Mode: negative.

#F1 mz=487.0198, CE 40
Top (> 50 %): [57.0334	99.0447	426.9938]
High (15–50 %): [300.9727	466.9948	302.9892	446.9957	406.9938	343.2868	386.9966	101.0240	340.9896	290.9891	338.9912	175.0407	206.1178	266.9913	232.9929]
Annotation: Unassigned. The spectrum may be mixed. Eluted at 7.1 min.

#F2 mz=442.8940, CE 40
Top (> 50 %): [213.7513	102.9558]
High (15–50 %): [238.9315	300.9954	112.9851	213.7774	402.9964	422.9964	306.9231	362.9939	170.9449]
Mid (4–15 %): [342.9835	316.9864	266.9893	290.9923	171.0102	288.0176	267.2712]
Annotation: Reads as inorganic or metal-containing ion. This scan alone may not settle the call. The spectrum may be mixed. Eluted at 7.1 min.

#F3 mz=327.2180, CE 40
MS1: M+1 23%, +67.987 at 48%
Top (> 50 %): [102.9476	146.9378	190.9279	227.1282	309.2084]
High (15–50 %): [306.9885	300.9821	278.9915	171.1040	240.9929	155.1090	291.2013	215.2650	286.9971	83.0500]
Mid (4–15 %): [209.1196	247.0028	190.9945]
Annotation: No annotation. Eluted at 7.1 min.

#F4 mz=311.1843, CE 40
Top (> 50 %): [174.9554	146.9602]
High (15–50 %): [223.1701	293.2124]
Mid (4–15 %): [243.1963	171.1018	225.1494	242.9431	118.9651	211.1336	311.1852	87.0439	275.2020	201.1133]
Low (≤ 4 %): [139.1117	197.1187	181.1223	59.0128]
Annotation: Unassigned. The spectrum may be mixed. Eluted at 7.1 min.

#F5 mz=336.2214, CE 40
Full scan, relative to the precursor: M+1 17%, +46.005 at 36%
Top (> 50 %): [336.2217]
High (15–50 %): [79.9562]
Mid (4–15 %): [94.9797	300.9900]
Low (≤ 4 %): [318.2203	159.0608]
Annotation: Tentative formulas, best first: C16H34NO4S-, score 0.43. Eluted at 7.1 min.

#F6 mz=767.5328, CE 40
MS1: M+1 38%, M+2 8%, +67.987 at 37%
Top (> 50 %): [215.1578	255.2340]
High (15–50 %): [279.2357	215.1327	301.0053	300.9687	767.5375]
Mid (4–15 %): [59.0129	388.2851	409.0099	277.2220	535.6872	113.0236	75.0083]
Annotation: No annotation. Eluted at 7.1 min.

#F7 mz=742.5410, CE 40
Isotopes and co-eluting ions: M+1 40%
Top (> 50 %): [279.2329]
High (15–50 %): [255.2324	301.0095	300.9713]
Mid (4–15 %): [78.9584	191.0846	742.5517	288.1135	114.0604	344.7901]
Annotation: Assigned ions: 191.0846 C15H11-, 78.9584 O3P-. Best ion formula, uncertain: C41H77NO8P-. Eluted at 7.1 min.

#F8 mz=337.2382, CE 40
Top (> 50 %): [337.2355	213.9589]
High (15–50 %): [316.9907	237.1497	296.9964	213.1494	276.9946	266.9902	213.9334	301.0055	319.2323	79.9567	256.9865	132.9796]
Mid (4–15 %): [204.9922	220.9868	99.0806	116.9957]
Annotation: Best ion formula, uncertain: C20H33O4-. Some main peaks are unassigned, so the spectrum may be mixed. The spectrum may be mixed. Eluted at 7.1 min.

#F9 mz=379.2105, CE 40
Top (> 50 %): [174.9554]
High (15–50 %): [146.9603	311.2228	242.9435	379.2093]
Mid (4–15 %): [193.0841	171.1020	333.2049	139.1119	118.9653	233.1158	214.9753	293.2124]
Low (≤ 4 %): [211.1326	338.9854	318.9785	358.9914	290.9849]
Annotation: No annotation. The spectrum may be mixed. Eluted at 7.1 min.

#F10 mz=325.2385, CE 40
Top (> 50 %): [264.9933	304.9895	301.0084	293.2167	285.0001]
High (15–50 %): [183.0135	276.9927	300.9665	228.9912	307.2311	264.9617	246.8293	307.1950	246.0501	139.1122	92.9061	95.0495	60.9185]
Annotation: No annotation. The spectrum may be mixed. Eluted at 7.2 min.

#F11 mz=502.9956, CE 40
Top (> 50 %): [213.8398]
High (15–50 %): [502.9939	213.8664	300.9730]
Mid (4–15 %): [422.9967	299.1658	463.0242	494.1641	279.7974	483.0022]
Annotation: Best ion formula, uncertain: C15H11F7N2NaO4S2-. This ion alone may not settle the call. Some main peaks are unassigned, so the spectrum may be mixed. The spectrum may be mixed. Eluted at 7.2 min.

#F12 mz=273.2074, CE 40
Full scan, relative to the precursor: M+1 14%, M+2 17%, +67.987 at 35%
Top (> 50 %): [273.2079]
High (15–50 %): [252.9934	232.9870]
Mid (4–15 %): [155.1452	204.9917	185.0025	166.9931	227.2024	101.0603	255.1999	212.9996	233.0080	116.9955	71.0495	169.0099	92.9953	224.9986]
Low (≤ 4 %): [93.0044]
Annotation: Not annotated. Eluted at 7.2 min.

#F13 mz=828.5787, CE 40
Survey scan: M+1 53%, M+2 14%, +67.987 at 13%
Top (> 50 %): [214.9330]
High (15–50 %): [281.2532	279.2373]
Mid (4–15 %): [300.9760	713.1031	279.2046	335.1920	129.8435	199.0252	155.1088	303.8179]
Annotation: Best ion formula, uncertain: C45H83NO10P-. This scan alone may not settle the call. Some main peaks are unassigned, so the spectrum may be mixed. Eluted at 7.2 min.

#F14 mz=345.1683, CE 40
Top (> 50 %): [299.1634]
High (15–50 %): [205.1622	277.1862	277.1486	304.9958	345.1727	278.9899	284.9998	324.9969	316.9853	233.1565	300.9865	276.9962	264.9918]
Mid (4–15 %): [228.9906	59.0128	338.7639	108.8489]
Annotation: Best ion formula, uncertain: C20H25O5-. Some main peaks are unassigned, so the spectrum may be mixed. The spectrum may be mixed. Eluted at 7.2 min.

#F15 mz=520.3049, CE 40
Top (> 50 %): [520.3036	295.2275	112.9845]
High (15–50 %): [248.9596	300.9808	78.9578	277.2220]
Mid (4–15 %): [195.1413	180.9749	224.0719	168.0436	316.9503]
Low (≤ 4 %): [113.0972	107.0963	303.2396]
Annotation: Best ion formula, uncertain: C25H47NO8P-. This ion alone may not settle the call. The spectrum may be mixed. Eluted at 7.3 min.

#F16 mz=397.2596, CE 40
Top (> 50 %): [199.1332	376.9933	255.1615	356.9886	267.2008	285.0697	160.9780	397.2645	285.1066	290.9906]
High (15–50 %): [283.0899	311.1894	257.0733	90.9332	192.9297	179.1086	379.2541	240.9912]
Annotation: Best ion formula, uncertain: C22H37O6-. This ion alone may not settle the call. The spectrum may be mixed. Eluted at 7.3 min.

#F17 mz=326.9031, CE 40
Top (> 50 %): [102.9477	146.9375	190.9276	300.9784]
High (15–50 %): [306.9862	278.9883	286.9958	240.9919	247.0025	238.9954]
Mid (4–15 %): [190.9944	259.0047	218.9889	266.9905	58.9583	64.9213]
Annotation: Reads as inorganic or metal-containing ion. The spectrum may be mixed. Eluted at 7.3 min.

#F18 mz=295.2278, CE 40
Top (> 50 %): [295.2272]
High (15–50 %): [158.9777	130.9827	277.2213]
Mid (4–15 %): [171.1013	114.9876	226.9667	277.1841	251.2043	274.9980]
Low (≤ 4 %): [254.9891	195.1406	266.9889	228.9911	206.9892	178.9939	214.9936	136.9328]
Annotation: Best ion formula, uncertain: C18H31O3-. The spectrum may be mixed. Eluted at 7.3 min.

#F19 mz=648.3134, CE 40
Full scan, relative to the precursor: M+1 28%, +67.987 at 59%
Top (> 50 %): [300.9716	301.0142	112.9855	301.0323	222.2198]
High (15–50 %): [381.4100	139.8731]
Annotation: Best ion formula, uncertain: C28H52NNaO12P-. This ion alone may not settle the call. Eluted at 7.3 min.

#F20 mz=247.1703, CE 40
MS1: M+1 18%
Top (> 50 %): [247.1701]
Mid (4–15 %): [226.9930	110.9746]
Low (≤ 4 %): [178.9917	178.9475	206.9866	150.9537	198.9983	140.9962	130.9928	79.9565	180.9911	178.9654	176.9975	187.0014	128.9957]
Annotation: Best ion formula, uncertain: C16H23O2-. This ion alone may not settle the call. Eluted at 7.3 min.

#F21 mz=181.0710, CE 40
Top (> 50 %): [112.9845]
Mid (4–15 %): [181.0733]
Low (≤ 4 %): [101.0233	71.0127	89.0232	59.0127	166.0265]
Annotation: Best ion formula, uncertain: C6H13O6-. Some main peaks are unassigned, so the spectrum may be mixed. The spectrum may be mixed. Eluted at 7.4 min.

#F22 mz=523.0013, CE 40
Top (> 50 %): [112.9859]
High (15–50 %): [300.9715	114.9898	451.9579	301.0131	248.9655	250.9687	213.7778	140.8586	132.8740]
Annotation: Reads as inorganic or metal-containing ion. The spectrum may be mixed. Eluted at 7.4 min.

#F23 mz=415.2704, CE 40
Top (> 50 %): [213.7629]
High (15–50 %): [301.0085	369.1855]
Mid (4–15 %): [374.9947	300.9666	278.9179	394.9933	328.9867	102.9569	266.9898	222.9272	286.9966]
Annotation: Best ion formula, uncertain: C22H39O7-. This scan alone may not settle the call. Some main peaks are unassigned, so the spectrum may be mixed. The spectrum may be mixed. Eluted at 7.4 min.

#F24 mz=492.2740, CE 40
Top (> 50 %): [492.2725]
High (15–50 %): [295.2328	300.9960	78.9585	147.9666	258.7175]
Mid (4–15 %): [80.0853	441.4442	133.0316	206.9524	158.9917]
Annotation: Best ion formula, uncertain: C23H43NO8P-. This scan alone may not settle the call. The spectrum may be mixed. Eluted at 7.5 min.

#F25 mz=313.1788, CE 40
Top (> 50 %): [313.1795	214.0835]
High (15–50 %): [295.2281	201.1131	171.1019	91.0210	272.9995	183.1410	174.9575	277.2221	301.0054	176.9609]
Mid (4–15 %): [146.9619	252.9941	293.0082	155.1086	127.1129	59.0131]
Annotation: Best ion formula, uncertain: C18H26NaO3-. This ion alone may not settle the call. The spectrum may be mixed. Eluted at 7.5 min.

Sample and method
Organism or sample type: Triticum aestivum
MS platform: Thermo Q Exactive HF-X Orbitrap
Study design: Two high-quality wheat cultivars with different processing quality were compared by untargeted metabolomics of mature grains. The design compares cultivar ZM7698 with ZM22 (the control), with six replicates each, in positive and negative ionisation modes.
Material: grain
Method: negative polarity, C18
Extract: 80% methanol
Strain: Zhoumai 22
This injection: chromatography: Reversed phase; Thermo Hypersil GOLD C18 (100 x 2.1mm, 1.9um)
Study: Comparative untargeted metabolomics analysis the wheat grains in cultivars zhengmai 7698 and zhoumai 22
